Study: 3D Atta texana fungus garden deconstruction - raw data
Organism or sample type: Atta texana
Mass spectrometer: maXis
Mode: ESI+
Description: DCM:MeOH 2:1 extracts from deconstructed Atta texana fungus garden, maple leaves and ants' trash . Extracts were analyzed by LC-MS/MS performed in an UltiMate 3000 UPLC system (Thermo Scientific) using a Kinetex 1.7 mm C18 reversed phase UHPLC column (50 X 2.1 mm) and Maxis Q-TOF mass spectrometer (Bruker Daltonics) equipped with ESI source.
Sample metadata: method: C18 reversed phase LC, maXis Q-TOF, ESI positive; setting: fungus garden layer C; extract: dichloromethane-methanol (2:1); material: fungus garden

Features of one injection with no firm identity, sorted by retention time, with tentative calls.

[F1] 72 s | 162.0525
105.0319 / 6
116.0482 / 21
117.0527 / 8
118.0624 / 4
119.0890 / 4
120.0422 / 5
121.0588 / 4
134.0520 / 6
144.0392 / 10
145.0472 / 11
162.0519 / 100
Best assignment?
Best ion formula, uncertain: C7H9NNaO2+. A better scan would help confirm this.

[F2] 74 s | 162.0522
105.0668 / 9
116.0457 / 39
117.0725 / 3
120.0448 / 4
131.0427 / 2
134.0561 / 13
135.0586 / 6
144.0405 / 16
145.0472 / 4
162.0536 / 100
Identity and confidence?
Composition C7H9NNaO2+; not identified further. A better scan would help confirm this.

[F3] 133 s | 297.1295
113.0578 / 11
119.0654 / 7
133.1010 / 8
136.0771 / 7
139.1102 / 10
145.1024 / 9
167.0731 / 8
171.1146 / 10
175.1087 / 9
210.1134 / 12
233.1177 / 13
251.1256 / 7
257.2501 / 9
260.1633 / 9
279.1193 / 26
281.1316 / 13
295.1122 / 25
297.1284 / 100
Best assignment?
Neutral losses: H2O to 279.1193. Small ions: 133.1010 C10H13+.
